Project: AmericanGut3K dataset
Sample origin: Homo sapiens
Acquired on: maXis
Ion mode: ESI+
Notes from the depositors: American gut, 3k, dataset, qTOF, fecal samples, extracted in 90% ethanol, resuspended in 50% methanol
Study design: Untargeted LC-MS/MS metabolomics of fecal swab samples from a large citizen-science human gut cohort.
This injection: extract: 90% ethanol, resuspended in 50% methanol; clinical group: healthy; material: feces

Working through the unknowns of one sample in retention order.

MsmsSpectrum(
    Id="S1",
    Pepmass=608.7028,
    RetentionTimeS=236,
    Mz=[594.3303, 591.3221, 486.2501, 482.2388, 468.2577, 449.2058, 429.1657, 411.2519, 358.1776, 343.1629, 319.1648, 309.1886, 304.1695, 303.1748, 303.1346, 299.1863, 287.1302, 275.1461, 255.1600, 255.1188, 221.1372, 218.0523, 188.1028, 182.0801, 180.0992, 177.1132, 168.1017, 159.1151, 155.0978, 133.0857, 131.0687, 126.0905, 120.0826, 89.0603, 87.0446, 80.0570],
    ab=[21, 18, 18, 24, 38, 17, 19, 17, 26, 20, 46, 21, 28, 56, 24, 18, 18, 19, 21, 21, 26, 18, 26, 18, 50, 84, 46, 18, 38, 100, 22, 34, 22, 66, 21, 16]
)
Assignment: Low-mass fragments fit 89.0603 C4H9O2+, 87.0446 C4H7O2+. Possible markers: 89.0603 (polyethylene glycol unit).

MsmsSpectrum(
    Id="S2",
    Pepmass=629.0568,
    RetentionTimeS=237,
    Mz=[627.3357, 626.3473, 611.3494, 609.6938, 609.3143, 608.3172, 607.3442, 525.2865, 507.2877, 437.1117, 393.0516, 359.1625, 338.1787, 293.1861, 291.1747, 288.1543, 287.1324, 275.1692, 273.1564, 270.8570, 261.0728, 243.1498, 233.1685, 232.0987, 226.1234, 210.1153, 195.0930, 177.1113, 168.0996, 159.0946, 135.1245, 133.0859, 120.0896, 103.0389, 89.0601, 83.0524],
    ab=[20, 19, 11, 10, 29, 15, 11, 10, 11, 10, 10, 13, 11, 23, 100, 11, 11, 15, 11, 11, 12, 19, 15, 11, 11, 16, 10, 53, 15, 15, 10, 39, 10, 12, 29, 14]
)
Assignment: Low-mass fragments fit 133.0859 C6H13O3+, 103.0389 C4H7O3+, 89.0601 C4H9O2+. Possible markers: 133.0859 (polyethylene glycol unit), 89.0601 (polyethylene glycol unit).

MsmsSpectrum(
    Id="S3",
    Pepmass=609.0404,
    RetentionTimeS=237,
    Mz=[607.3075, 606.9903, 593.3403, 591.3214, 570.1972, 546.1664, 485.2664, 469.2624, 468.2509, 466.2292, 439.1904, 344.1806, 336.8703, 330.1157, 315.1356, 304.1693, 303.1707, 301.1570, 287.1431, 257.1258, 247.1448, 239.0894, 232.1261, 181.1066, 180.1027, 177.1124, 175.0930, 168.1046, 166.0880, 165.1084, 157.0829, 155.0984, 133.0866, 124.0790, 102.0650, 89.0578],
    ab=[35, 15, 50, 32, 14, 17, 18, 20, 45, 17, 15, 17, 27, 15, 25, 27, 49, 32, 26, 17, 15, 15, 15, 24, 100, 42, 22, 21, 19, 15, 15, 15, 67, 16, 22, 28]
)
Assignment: Low-mass fragments fit 133.0866 C6H13O3+, 102.0650 C3H8N3O+. Possible markers: 133.0866 (polyethylene glycol unit).

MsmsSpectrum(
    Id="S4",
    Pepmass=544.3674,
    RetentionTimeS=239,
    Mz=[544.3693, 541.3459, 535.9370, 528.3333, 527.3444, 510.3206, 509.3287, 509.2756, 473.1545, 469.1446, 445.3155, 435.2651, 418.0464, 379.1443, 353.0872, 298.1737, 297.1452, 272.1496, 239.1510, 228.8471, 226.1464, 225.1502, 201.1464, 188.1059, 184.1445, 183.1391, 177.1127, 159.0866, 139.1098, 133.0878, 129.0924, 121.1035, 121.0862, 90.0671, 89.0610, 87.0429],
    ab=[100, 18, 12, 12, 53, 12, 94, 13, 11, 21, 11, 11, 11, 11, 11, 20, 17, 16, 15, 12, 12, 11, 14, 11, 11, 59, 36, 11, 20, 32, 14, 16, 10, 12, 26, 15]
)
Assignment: Mass differences fit H2O + NH3 to 509.3287. Low-mass fragments fit 121.0862 C5H13O3+, 87.0429 C4H7O2+.

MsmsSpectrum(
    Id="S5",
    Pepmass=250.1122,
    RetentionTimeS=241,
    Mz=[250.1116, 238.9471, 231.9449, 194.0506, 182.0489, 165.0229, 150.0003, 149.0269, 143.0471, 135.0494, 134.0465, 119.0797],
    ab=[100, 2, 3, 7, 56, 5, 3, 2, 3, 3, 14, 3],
    ion=["C11H16N5S+ precursor", "", "", "", "C6H8N5S+ (C5H8 lost)", "C6H5N4S+ (C5H11N lost)", "", "", "", "", "C5H4N5+", ""]
)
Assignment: Ion C11H16N5S+, likely [M+H]+ of C11H15N5S; structure open. A better scan would help confirm this. Confidence 0.71.
Candidates for C11H15N5S [M+H]+, with the chance of each: N-(3-methylbut-2-enyl)-2-methylsulfanyl-7H-purin-6-amine, CSc1nc(NCC=C(C)C)c2[nH]cnc2n1 0.17; other 0.83

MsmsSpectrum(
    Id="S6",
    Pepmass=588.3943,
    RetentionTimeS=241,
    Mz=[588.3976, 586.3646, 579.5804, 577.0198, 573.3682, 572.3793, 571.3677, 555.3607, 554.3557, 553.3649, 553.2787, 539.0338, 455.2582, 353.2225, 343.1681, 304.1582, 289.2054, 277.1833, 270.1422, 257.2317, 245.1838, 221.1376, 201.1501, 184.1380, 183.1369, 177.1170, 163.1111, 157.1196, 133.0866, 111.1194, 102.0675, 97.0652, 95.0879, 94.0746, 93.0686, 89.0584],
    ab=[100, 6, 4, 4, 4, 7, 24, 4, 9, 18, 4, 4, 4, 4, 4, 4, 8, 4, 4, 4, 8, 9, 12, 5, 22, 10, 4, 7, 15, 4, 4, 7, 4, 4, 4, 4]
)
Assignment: Ion formula C27H58NO12+; adduct and structure open. A better scan would help confirm this.

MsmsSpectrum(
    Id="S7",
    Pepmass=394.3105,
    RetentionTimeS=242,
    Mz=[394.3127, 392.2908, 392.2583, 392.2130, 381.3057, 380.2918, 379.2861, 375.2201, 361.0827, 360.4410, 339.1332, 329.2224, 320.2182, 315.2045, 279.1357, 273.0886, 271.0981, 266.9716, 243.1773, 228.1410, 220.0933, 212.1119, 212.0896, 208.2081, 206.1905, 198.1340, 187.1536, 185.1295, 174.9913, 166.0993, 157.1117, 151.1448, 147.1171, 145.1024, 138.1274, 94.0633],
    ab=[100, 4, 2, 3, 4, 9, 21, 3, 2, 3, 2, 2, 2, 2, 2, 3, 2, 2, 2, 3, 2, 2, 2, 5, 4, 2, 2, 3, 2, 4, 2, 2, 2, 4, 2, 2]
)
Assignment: Low-mass fragments fit 147.1171 C11H15+, 138.1274 C9H16N+. Formula candidates: C27H40NO+, score 0.18.

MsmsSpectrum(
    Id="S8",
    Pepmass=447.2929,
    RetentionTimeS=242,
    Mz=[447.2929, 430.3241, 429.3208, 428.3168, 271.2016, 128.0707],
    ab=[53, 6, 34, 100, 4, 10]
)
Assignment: Ion formula probably C21H44NaO8+. This ion alone may not settle the call. Much of the strong signal is not assigned to this ion.

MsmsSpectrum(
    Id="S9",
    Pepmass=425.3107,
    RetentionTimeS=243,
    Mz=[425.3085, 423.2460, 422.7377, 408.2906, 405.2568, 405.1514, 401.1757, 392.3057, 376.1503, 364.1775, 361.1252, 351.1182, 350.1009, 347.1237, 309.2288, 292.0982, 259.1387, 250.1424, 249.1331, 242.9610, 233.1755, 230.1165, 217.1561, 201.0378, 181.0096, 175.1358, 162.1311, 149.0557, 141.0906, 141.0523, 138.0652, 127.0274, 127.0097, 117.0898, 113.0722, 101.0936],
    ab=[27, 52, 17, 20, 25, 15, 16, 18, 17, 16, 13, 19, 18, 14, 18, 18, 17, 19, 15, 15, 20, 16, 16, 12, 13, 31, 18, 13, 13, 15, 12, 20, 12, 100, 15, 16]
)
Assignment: Tentatively PPG (7), CC(O)COC(C)COC(C)COC(C)COC(C)COC(C)COC(C)CO (C21H44O8, [M+H]+). Much of the strong signal is not assigned to this ion.

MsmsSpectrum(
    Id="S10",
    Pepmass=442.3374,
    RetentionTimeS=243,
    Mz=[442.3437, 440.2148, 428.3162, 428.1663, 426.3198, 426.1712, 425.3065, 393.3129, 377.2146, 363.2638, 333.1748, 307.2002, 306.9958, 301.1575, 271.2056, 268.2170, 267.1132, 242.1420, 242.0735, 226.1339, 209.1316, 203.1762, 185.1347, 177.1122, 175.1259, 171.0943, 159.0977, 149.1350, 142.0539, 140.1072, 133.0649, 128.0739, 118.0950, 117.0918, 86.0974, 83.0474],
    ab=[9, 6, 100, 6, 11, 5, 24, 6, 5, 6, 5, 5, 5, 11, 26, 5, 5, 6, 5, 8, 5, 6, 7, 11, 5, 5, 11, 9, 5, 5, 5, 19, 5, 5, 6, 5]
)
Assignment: Ion formula probably C21H48NO8+. A better scan would help confirm this. Much of the strong signal is not assigned to this ion.

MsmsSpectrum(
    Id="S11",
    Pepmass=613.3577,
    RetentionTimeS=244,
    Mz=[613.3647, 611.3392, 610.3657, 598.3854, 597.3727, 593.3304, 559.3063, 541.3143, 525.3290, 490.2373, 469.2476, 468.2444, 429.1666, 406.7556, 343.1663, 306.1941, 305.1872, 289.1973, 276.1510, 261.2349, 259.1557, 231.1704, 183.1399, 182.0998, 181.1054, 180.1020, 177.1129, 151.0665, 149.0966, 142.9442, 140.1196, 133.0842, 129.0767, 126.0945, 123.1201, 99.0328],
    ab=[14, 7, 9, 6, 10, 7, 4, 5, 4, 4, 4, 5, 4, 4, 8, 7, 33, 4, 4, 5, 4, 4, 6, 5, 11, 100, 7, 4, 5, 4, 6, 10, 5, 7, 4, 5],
    ion=["C33H49N4O7+ precursor", "", "", "", "", "", "", "", "", "", "C30H33N2O3+", "", "C22H25N2O7+", "", "C19H23N2O4+", "C20H24N3+", "", "", "", "", "C14H19N4O+", "C11H23N2O3+", "", "", "", "C10H14NO2+", "", "", "C10H13O+", "", "", "", "C4H9N4O+", "", "", ""]
)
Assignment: Ion formula probably C33H49N4O7+. Likely class: Tetrapyrroles and derivatives. Confidence 0.60.

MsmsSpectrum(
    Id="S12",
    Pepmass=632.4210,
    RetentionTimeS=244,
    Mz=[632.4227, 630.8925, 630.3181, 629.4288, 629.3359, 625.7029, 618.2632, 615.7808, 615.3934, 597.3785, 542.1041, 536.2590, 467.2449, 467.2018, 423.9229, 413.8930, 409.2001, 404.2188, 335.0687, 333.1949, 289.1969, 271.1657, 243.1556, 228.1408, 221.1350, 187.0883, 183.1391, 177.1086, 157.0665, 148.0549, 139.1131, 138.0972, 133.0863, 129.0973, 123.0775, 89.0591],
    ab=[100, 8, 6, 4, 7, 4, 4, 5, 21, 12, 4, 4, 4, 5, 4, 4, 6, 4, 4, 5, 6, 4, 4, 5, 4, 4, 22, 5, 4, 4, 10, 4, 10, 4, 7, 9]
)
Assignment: Ion formula probably C29H62NO13+. A better scan would help confirm this.

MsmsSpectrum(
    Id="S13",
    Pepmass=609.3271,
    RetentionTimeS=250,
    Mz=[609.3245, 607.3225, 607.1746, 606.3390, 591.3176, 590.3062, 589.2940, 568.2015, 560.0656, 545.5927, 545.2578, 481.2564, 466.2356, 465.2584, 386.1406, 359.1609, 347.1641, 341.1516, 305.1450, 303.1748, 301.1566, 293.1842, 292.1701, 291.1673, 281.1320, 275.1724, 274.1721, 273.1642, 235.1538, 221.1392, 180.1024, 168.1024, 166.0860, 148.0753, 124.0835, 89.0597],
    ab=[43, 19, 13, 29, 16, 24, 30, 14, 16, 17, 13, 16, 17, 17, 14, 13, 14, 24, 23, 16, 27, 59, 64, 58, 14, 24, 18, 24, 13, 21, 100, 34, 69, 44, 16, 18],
    ion=["", "", "", "", "C33H43N4O6+ (H2O lost)", "C33H42N4O6+•", "", "", "", "", "", "", "", "C24H37N2O7+", "", "C19H23N2O5+", "C23H23O3+", "", "C11H21N4O6+", "C22H23O+", "", "C16H25N2O3+", "C20H22NO+", "", "", "", "C21H22+•", "C21H21+", "", "", "C10H14NO2+", "C9H14NO2+", "C9H12NO2+", "C9H10NO+", "", ""]
)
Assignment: Ion C33H45N4O7+, likely [M+H]+ of C33H44N4O7; structure open. Likely class: Tetrapyrroles and derivatives. A better scan would help confirm this. Confidence 0.81.
Candidates for C33H44N4O7 [M+H]+, with the chance of each: CCC1=C(C)C(Cc2[nH]c(Cc3[nH]c(CC4NC(=O)C(C)=C4CCO)c(C)c3CCC(=O)O)c(CCC(=O)O)c2C)NC1=O 0.25; CC=C1C(=O)NC(Cc2[nH]c(Cc3[nH]c(=CC4NC(=O)C(C)C4CC)c(=CO)c3CCC(=O)O)c(CCC(=O)O)c2C)C1C 0.03; CCC1C(=O)NC(Cc2[nH]c(Cc3[nH]c(C=C4NC(=O)C(C)C4CC)c(C)c3CCC(=O)O)c(CCC(=O)O)c2C)C1=CO 0.03; other 0.69

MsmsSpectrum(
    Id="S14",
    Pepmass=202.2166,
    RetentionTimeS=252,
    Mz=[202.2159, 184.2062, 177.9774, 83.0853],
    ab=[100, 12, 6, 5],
    ion=["C12H28NO+ precursor", "C12H26N+ (H2O lost)", "", "C6H11+"]
)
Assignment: Ion C12H28NO+, likely [M+H]+ of C12H27NO; structure open. Confidence 0.78.
Candidates for C12H27NO [M+H]+, with the chance of each: 1-aminododecan-2-ol, CCCCCCCCCCC(O)CN 0.37; 12-aminododecan-5-ol, CCCCC(O)CCCCCCCN 0.08; other 0.55

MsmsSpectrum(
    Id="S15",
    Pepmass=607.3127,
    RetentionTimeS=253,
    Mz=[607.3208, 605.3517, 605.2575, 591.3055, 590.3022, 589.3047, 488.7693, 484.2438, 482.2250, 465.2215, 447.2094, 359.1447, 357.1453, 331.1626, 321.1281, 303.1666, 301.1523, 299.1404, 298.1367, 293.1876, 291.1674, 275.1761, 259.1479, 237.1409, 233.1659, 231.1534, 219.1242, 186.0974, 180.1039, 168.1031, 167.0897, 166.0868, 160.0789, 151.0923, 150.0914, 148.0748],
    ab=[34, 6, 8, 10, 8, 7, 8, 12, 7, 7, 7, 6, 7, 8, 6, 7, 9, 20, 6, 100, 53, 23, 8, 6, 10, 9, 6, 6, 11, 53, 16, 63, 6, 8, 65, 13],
    ion=["", "", "", "", "", "", "", "C26H34N3O6+", "C26H32N3O6+", "", "C23H31N2O7+", "", "C19H21N2O5+", "", "C24H17O+", "C12H23N4O5+", "C17H21N2O3+", "C20H17N3+•", "", "", "", "C16H23N2O2+", "C20H19+", "", "", "", "C11H15N4O+", "", "", "", "", "C9H12NO2+", "", "", "C9H12NO+", "C9H10NO+"]
)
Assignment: Ion formula probably C33H43N4O7+. Confidence 0.74.

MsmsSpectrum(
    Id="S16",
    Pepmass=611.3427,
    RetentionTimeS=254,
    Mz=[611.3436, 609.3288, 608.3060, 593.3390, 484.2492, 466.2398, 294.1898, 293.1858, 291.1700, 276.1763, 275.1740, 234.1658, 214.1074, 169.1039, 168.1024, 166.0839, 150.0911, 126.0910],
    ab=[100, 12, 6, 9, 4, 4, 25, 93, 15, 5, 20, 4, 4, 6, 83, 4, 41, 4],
    ion=["C33H47N4O7+ precursor", "", "", "", "C31H34NO4+", "", "", "C16H25N2O3+", "C16H23N2O3+", "", "C16H23N2O2+", "", "C10H16NO4+", "", "C9H14NO2+", "", "C9H12NO+", "C7H12NO+"]
)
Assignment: Ion C33H47N4O7+, likely [M+H]+ of C33H46N4O7; structure open. Likely class: Tetrapyrroles and derivatives. Confidence 0.80.
